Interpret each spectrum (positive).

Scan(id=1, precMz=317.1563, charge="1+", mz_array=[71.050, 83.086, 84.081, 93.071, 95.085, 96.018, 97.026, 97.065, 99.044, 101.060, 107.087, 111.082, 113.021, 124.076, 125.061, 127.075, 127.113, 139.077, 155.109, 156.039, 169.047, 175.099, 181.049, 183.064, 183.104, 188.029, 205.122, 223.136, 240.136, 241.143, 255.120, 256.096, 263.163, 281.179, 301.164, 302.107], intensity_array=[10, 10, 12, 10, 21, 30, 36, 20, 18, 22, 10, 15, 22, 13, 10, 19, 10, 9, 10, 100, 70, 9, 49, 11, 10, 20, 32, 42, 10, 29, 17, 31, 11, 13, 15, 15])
Mass differences fit HCl to 281.179. By mass alone: 95.085 C7H11+, 93.071 C7H9+, 84.081 C5H10N+, 83.086 C6H11+, 71.050 C4H7O+. Elutes at 2.8 min.

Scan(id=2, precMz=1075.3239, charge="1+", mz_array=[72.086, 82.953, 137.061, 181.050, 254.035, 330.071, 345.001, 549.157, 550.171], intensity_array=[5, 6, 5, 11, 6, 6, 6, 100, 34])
The ion is C48H60NaO26+. This ion alone may not settle the call. Much of the strong signal is not assigned to this ion. Elutes at 2.8 min.

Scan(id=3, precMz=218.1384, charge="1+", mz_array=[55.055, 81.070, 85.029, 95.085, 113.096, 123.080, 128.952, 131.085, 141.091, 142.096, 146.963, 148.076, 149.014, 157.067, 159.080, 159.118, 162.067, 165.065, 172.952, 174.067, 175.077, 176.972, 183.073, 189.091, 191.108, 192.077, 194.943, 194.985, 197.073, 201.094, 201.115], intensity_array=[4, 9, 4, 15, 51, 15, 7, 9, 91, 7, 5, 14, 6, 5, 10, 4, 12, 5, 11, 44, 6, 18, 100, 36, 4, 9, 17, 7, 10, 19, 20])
The ion is C10H20NO4+. Much of the strong signal is not assigned to this ion. Elutes at 2.9 min.

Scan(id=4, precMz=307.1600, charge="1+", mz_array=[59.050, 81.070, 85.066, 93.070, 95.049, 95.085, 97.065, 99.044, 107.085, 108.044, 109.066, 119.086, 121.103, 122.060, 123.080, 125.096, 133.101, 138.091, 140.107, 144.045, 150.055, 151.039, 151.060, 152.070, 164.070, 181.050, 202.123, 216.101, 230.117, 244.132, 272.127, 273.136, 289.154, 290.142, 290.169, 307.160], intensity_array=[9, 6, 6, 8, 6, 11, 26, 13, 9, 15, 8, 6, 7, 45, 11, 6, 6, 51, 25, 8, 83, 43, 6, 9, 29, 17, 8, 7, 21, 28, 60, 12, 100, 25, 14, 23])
By mass alone: 107.085 C8H11+, 95.085 C7H11+, 93.070 C7H9+, 85.066 C5H9O+, 59.050 C3H7O+. Elutes at 2.9 min.

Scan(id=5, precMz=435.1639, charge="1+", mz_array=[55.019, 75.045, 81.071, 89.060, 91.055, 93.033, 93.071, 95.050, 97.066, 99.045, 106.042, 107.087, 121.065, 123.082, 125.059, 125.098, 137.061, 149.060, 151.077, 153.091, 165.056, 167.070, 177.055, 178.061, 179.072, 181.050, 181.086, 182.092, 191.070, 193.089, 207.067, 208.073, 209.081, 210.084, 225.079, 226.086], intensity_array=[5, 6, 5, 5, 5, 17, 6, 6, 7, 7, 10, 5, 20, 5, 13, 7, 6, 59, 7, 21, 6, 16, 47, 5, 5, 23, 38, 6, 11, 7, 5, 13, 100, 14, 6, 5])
C22H27O9+; most likely C22H26O9 as [M+H]+. No structure assigned. Elutes at 2.9 min.

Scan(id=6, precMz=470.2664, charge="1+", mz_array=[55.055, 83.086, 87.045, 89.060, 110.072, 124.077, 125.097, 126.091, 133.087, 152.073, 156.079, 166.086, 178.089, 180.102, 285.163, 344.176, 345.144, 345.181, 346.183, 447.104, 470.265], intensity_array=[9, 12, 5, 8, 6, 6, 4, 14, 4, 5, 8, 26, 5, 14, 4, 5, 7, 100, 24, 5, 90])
By mass alone: 89.060 C4H9O2+, 87.045 C4H7O2+, 83.086 C6H11+, 55.055 C4H7+. Elutes at 2.9 min.

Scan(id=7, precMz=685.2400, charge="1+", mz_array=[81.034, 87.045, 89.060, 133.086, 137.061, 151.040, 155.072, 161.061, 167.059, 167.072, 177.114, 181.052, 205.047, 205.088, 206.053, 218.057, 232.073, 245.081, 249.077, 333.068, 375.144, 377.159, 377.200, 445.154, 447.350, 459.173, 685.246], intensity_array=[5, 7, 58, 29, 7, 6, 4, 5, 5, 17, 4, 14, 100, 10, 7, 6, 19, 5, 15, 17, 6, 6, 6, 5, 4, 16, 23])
By mass alone: 89.060 C4H9O2+, 87.045 C4H7O2+. Commonly read as 89.060 (polyethylene glycol unit), though other structures fit. Elutes at 3.0 min.

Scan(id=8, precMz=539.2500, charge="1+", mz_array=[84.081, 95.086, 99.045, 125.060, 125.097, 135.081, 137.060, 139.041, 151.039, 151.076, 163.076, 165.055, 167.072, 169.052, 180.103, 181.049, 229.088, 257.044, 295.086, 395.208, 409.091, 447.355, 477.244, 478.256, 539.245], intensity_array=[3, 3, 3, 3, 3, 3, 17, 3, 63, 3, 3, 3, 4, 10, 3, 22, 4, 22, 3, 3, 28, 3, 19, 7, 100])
By mass alone: 151.076 C9H11O2+, 125.060 C7H9O2+. Elutes at 3.0 min.

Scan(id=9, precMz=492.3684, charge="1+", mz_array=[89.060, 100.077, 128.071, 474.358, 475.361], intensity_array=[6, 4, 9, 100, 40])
Mass differences fit H2O to 474.358. C29H50NO5+; most likely C29H49NO5 as [M+H]+. No structure assigned. Likely class: Steroids and steroid derivatives. Elutes at 3.0 min.

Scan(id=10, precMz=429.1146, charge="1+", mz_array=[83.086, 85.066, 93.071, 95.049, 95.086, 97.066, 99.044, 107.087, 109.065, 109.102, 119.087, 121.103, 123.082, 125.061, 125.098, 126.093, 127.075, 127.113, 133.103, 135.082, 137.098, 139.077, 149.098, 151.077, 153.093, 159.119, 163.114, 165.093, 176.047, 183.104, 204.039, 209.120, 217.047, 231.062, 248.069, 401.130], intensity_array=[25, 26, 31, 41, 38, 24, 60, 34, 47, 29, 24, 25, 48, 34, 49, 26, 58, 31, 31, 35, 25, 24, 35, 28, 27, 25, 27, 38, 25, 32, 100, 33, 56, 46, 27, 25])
The ion is C20H22NaO9+. A better scan would help confirm this. Elutes at 3.1 min.

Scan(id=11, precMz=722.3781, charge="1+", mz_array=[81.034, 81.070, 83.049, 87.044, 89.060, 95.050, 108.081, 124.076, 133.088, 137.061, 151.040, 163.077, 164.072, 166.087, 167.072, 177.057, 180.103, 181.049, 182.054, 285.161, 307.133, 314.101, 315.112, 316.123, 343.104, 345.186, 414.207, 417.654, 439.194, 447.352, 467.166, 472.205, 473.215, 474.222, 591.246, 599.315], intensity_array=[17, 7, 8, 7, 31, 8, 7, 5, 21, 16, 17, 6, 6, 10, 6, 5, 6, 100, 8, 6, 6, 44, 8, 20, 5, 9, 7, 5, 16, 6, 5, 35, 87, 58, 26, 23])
By mass alone: 137.061 C8H9O2+, 95.050 C6H7O+, 89.060 C4H9O2+, 83.049 C5H7O+, 81.034 C5H5O+. Commonly read as 89.060 (polyethylene glycol unit), though other structures fit. Elutes at 3.1 min.

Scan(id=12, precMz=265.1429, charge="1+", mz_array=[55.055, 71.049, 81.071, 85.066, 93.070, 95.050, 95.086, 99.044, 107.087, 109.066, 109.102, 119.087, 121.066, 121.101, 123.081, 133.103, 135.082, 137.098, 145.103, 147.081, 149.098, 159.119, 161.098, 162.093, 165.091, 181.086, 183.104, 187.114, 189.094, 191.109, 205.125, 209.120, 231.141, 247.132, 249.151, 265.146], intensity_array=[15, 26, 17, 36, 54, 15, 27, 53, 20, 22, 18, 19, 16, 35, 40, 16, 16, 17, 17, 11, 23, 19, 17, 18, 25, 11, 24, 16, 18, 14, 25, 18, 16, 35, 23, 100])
Mass differences fit H2O to 247.132. By mass alone: 121.101 C9H13+, 95.086 C7H11+, 93.070 C7H9+, 85.066 C5H9O+, 81.071 C6H9+. Formula candidates: C15H21O4+ (52% of fragment height). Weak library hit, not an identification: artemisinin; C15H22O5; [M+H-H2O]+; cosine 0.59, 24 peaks. Elutes at 3.1 min.

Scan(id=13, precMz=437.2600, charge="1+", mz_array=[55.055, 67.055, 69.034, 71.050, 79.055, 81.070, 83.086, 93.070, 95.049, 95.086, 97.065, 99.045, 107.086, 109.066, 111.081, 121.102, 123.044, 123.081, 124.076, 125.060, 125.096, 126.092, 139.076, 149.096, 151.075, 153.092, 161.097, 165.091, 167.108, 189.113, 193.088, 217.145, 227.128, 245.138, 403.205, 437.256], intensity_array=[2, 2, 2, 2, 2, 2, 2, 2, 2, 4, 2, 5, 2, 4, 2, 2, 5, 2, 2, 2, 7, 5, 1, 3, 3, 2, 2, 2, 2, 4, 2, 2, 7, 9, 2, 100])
By mass alone: 126.092 C7H12NO+, 125.096 C8H13O+, 109.066 C7H9O+, 99.045 C5H7O2+, 95.086 C7H11+. Formula candidates: C18H37N4O8+ (92% of fragment height). Elutes at 3.1 min.

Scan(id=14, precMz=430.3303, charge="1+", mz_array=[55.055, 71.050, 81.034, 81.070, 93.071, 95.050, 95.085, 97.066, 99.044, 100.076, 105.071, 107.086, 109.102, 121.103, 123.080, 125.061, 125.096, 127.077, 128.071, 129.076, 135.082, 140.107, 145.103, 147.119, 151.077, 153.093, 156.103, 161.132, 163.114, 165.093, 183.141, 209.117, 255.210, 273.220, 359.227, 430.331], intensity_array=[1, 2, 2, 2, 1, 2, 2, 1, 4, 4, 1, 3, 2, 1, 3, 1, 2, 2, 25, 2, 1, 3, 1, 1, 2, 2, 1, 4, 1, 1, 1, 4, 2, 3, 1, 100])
C27H44NO3+; most likely C27H43NO3 as [M+H]+. No structure assigned. Elutes at 3.1 min.

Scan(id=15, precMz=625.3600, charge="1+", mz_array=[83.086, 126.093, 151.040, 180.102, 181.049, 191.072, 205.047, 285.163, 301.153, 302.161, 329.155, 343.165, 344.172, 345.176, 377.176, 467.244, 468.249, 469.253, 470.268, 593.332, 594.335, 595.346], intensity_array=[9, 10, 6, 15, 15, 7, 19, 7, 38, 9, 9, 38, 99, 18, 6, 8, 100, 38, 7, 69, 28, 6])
Mass differences fit CH4O to 593.332. C34H49N4O7+; most likely C34H48N4O7 as [M+H]+. No structure assigned. A better scan would help confirm this. Elutes at 3.1 min.

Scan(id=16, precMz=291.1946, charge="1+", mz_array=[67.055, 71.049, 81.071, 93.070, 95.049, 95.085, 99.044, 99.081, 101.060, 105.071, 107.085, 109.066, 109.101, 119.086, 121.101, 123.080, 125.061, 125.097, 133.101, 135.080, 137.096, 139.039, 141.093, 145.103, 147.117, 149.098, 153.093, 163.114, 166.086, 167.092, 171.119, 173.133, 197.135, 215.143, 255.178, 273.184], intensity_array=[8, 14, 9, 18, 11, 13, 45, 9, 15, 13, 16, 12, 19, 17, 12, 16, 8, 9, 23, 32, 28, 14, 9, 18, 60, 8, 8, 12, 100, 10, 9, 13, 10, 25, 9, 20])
Mass differences fit H2O to 273.184. C18H27O3+; most likely C18H26O3 as [M+H]+. No structure assigned. Elutes at 3.2 min.

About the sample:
Organism: Homo sapiens
Mass spectrometer: Q Exactive
Study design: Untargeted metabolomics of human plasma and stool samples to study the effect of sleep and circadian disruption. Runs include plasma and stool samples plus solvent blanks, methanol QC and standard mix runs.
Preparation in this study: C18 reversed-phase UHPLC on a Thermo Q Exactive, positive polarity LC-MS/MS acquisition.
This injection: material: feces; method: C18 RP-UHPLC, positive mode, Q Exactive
Project: ONR HumanStudy
Keywords: Sleep
